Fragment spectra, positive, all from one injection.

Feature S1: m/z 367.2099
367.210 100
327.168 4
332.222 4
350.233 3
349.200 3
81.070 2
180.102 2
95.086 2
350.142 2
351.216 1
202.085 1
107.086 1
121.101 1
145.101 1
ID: Precursor loses H2O to 349.200. Fragments with one fitting formula: 145.101 C11H13+, 121.101 C9H13+, 107.086 C8H11+, 95.086 C7H11+, 81.070 C6H9+. Formula: undetermined. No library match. Retention 212 s.

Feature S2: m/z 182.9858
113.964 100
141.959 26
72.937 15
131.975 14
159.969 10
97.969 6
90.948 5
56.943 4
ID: Reads as inorganic or metal-containing ion. Estimated probability 0.80. Retention 211 s.

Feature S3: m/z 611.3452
180.102 100 C10H14NO2+
344.173 82 C19H24N2O4+•
468.250 50 C26H34N3O5+
343.166 36 C19H23N2O4+
301.155 35 C17H21N2O3+
86.097 19 C5H12N+
345.178 19
126.092 18 C7H12NO+
469.256 17
83.086 17 C6H11+
70.066 16 C4H8N+
120.081 13 C8H10N+
593.334 13 C33H45N4O6+
168.102 13 C9H14NO2+
ID: Likely formula C33H46N4O7 ([M+H]+, ion C33H47N4O7+). Estimated probability 0.76. Retention 200 s.

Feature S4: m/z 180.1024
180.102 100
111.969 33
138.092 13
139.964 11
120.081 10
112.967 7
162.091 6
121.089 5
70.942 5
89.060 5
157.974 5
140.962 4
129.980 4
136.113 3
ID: Composition C10H14NO2+; not identified further. Retention 199 s.

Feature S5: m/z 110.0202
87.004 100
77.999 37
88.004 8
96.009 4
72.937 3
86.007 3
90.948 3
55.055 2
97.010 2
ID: Likely magnesium adduct ion: MgC2H4N3O+. A better scan would help confirm this. Estimated probability 0.89. Retention 158 s.

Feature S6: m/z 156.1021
156.102 100 precursor
106.992 29
125.003 20
95.086 18 C7H11+
69.070 18 C5H9+
97.065 18 C6H9O+
139.076 15 C8H11O2+
138.092 15 C8H12NO+
126.092 11 C7H12NO+
111.056 10
110.097 8 C7H12N+
111.969 7
110.060 7 C6H8NO+
111.081 7 C7H11O+
ID: Likely formula C8H13NO2 ([M+H]+, ion C8H14NO2+). Estimated probability 0.79. Retention 136 s.

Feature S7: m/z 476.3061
89.060 100 C4H9O2+ (piece *CCOCCO)
115.076 89 C6H11O2+
133.086 61 C6H13O3+ (piece *CCOCCOCCO)
73.029 29 C3H5O2+
177.112 15 C8H17O4+ (piece *CCOCCOCCOCCO)
86.097 13
87.044 12 C4H7O2+
71.049 11 C4H7O+
159.102 8 C8H15O3+
116.079 7
129.103 7
72.081 6
70.065 6
84.081 5
ID: Likely decaethylene glycol, OCCOCCOCCOCCOCCOCCOCCOCCOCCOCCO (C20H42O11, [M+NH4]+). Estimated probability 0.82. Retention 151 s.
Ranked candidates for C20H42O11 [M+NH4]+: decaethylene glycol, OCCOCCOCCOCCOCCOCCOCCOCCOCCOCCO (82%); none of these (18%)

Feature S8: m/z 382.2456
110.072 100 C5H8N3+
223.156 65 C11H19N4O+
251.151 46 C12H19N4O2+
86.097 20 C5H12N+
178.134 20 C10H16N3+
382.246 14 precursor
70.066 9 C4H8N+
224.160 8
138.067 8 C6H8N3O+
252.154 8
84.081 8 C5H10N+
111.075 5
245.186 4 C12H25N2O3+
72.081 4 C4H10N+
ID: Tentatively CCC(C)C(NC(=O)C(NC(=O)C(N)Cc1cnc[nH]1)C(C)CC)C(=O)O or a related isomer (C18H31N5O4, [M+H]+). Estimated probability 0.52. Retention 116 s.
Ranked candidates for C18H31N5O4 [M+H]+: CC(C)CC(NC(=O)C(CC(C)C)NC(=O)C(N)Cc1cnc[nH]1)C(=O)O (16%); CCC(C)C(NC(=O)C(CC(C)C)NC(=O)C(N)Cc1cnc[nH]1)C(=O)O (8%); CCC(C)C(NC(=O)C(NC(=O)C(N)Cc1cnc[nH]1)C(C)CC)C(=O)O (8%); CCC(C)C(NC(=O)C(N)Cc1cnc[nH]1)C(=O)NC(CC(C)C)C(=O)O (6%); none of these (62%)

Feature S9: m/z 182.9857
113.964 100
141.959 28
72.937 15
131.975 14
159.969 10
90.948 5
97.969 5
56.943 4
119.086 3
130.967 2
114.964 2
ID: Reads as inorganic or metal-containing ion. Estimated probability 0.80. Retention 142 s.

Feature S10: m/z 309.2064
152.071 100
126.092 58
81.070 35 C6H9+
83.086 28 C6H11+
275.201 21
55.055 19 C4H7+
291.195 19 C18H27O3+
107.086 18 C8H11+
99.081 18 C6H11O+
121.101 18 C9H13+
95.086 17 C7H11+
93.070 16 C7H9+
273.185 16 C18H25O2+
109.065 15 C7H9O+
ID: Composition C18H29O4+; not identified further. Estimated probability 0.96. Retention 198 s.

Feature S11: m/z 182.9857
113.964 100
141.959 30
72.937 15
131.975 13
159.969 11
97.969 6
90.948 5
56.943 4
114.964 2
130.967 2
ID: Reads as inorganic or metal-containing ion. Estimated probability 0.80. Retention 126 s.

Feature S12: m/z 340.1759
126.092 100 C7H12NO+
83.086 36 C6H11+
55.055 19 C4H7+
127.095 11
197.082 7 C10H13O4+
165.055 6 C9H9O3+
340.176 6 precursor
137.060 5 C8H9O2+
183.065 2
81.070 2
194.118 2
84.089 2
ID: Tentative composition C17H26NO6+. Estimated probability 0.86. Retention 204 s.

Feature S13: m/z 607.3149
180.102 100 C10H14NO2+
303.171 42 C17H23N2O3+
257.165 17 C16H21N2O+
124.076 11 C7H10NO+
181.106 10
89.060 7
304.174 6
301.155 4
134.097 4
315.134 3
133.086 3
258.169 3
ID: Tentative composition C33H43N4O7+. Class: Tetrapyrroles and derivatives. Estimated probability 0.89. Retention 207 s.

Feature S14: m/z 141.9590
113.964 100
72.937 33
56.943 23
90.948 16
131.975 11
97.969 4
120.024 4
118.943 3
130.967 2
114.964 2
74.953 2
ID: Reads as inorganic or metal-containing ion. Estimated probability 0.80. Retention 209 s.

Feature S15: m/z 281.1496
281.149 100 precursor
70.066 8 C4H8N+
262.144 8
86.097 8 C5H12N+
180.102 8 C10H14NO2+
120.081 8 C8H10N+
84.081 7 C5H10N+
235.107 7 C12H15N2O3+
263.139 7 C14H19N2O3+
101.060 6 C5H9O2+
96.044 5 C5H6NO+
72.081 5 C4H10N+
116.071 4 C5H10NO2+
165.066 4 C8H9N2O2+
ID: Likely formula C14H20N2O4 ([M+H]+, ion C14H21N2O4+). Estimated probability 0.84. Retention 136 s.
Ranked candidates for C14H20N2O4 [M+H]+: 2-(5-aminopentanoylamino)-3-(4-hydroxyphenyl)propanoic acid, NCCCCC(=O)NC(Cc1ccc(O)cc1)C(=O)O (8%); CC(C)C1N=C(CCC2=NC(C(C)C)C(=O)O2)OC1=O (4%); none of these (88%)

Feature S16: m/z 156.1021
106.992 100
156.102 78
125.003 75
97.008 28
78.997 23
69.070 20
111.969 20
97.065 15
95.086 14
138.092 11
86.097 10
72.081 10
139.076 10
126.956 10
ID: Likely formula C8H13NO2 ([M+H]+, ion C8H14NO2+). Some main peaks are unassigned, so the spectrum may be mixed. Retention 120 s.

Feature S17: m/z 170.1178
138.092 100 C8H12NO+
110.060 89 C6H8NO+
170.118 72 precursor
110.097 60 C7H12N+
85.065 50 C5H9O+
140.107 43 C8H14NO+
95.086 39 C7H11+
130.967 16
97.065 15 C6H9O+
69.070 15 C5H9+
127.112 13 C8H15O+
96.045 12 C5H6NO+
83.086 11 C6H11+
113.096 10 C7H13O+
ID: Likely formula C9H15NO2 ([M+H]+, ion C9H16NO2+). Estimated probability 0.84. Retention 133 s.

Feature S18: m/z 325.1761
164.071 100 C9H10NO2+
182.082 66 C9H12NO3+
165.074 11
136.076 10 C8H10NO+
183.085 7
126.092 5 C7H12NO+
83.086 3
ID: Tentative composition C16H25N2O5+. This ion alone may not settle the call. Estimated probability 0.72. Retention 175 s.

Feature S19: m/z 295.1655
295.165 100 precursor
195.114 22 C10H15N2O2+
101.060 11 C5H9O2+
84.081 10 C5H10N+
130.087 9 C6H12NO2+
120.081 7 C8H10N+
55.055 7 C4H7+
177.103 6 C10H13N2O+
95.061 6 C5H7N2+
70.065 5 C4H8N+
86.097 5 C5H12N+
166.123 5 C10H16NO+
144.102 4 C7H14NO2+
136.076 3 C8H10NO+
ID: [M+H]+ of C15H22N2O4; probably H-Tyr-Leu-OH, CC(C)CC(NC(=O)C(N)Cc1ccc(O)cc1)C(=O)O or a near isomer. Class: Carboxylic acids and derivatives. A better scan would help confirm this. Estimated probability 0.89. Retention 121 s.
Ranked candidates for C15H22N2O4 [M+H]+: H-Tyr-Leu-OH, CC(C)CC(NC(=O)C(N)Cc1ccc(O)cc1)C(=O)O (36%); H-Tyr-Ile-OH, CCC(C)C(NC(=O)C(N)Cc1ccc(O)cc1)C(=O)O (8%); none of these (56%)

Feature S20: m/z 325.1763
325.176 100 precursor
180.102 67 C10H14NO2+
146.093 46
225.124 21 C11H17N2O3+
101.060 11 C5H9O2+
89.060 9 C4H9O2+
307.166 8 C16H23N2O4+
84.081 8 C5H10N+
181.105 8
55.055 6 C4H7+
80.050 6 C5H6N+
86.097 5 C5H12N+
70.065 5 C4H8N+
133.086 5 C6H13O3+
ID: Tentative composition C16H25N2O5+. A better scan would help confirm this. Estimated probability 0.78. Retention 148 s.

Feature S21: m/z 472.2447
180.102 100 C10H14NO2+
347.160 23 C18H23N2O5+
303.171 20 C17H23N2O3+
168.102 12 C9H14NO2+
181.106 10
124.076 5 C7H10NO+
348.164 5
168.066 5 C8H10NO3+
293.186 5 C16H25N2O3+
304.174 4
ID: Likely formula C25H33N3O6 ([M+H]+, ion C25H34N3O6+). A better scan would help confirm this. Estimated probability 0.83. Retention 204 s.

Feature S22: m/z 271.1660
271.165 100 precursor
182.097 19 C13H12N+
86.097 18 C5H12N+
225.160 12 C12H21N2O2+
70.066 11 C4H8N+
84.081 8 C5H10N+
253.155 8 C13H21N2O3+
208.061 7
129.103 7 C6H13N2O+
254.139 6 C13H20NO4+
101.060 6 C5H9O2+
136.076 5 C8H10NO+
105.070 5 C8H9+
252.124 5
ID: Tentative composition C13H23N2O4+. A better scan would help confirm this. Estimated probability 0.54. Retention 136 s.

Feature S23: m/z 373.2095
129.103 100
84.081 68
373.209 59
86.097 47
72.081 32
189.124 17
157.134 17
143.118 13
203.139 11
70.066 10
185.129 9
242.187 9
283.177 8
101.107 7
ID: Fragments with one fitting formula: 157.134 C8H17N2O+, 143.118 C7H15N2O+, 129.103 C6H13N2O+, 101.107 C5H13N2+, 86.097 C5H12N+, 84.081 C5H10N+, 72.081 C4H10N+, 70.066 C4H8N+. Formula: undetermined. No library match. Retention 112 s.

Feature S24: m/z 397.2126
272.128 100 C16H18NO3+
273.134 16
126.092 15 C7H12NO+
397.216 8 precursor
83.086 7 C6H11+
55.055 5 C4H7+
84.081 5 C5H10N+
86.097 4
70.065 3
180.102 2
170.118 2
353.208 2
187.058 2
150.092 2
ID: Tentative composition C23H29N2O4+. Estimated probability 0.67. Retention 184 s.

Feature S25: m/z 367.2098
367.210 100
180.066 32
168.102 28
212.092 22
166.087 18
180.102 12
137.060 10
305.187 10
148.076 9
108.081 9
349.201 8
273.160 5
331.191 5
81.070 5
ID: Precursor loses H2O to 349.201. Fragments with one fitting formula: 137.060 C8H9O2+, 108.081 C7H10N+, 81.070 C6H9+. Formula: undetermined. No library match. Retention 190 s.

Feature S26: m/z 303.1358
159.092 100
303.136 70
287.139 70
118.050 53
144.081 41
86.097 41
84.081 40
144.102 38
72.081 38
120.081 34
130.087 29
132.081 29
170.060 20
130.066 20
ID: Fragments with one fitting formula: 159.092 C10H11N2+, 144.102 C7H14NO2+, 144.081 C10H10N+, 132.081 C9H10N+, 130.087 C6H12NO2+, 130.066 C9H8N+, 120.081 C8H10N+, 118.050 C4H8NO3+, 86.097 C5H12N+, 84.081 C5H10N+, 72.081 C4H10N+. Formula: undetermined. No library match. Retention 139 s.

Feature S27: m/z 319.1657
319.166 100 precursor
219.113 22 C12H15N2O2+
143.118 8 C7H15N2O+
86.097 6 C5H12N+
150.059 4
101.060 4 C5H9O2+
119.061 3 C7H7N2+
220.117 3
55.055 3 C4H7+
104.053 2
160.076 1 C10H10NO+
203.082 1 C11H11N2O2+
56.050 1 C3H6N+
84.081 1 C5H10N+
ID: Tentative composition C17H23N2O4+. Estimated probability 0.50. Retention 135 s.
Ranked candidates for C17H23N2O4 [M]+: O=C(O)CCCCn1c[n+](CCCCC(=O)O)c2ccccc21 (in silico) (15%); none of these (85%)

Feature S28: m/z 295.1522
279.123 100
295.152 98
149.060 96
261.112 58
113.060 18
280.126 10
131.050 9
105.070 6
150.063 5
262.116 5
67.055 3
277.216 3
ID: Composition C14H24NaO5+; not identified further. This ion alone may not settle the call. Retention 210 s.

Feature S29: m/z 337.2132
194.118 100 C11H16NO2+
182.118 74 C10H16NO2+
212.129 54 C11H18NO3+
122.097 49 C8H12N+
152.107 34 C9H14NO+
211.116 26
210.113 20 C11H16NO3+
319.202 19 C18H27N2O3+
180.102 18 C10H14NO2+
195.122 15
337.214 12 precursor
134.097 10 C9H12N+
138.092 9 C8H12NO+
126.092 9 C7H12NO+
ID: Tentative composition C18H29N2O4+. A better scan would help confirm this. Estimated probability 0.72. Retention 202 s.

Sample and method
Organism: Homo sapiens
Mass spectrometer: Q Exactive
Preparation in this study: Feces extracted with methanol-water (1:1), sulfadimethoxine internal standard; reverse phase C18 LC, Q Exactive, electrospray positive mode.
Study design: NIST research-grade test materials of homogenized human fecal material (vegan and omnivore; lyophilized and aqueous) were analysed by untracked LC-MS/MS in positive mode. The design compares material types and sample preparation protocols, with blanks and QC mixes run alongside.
Run details: method: Q Exactive, C18 reverse phase, positive mode; material form: lyophilized; extract: methanol-water (1:1); treatment: vegan diet; material: feces
Data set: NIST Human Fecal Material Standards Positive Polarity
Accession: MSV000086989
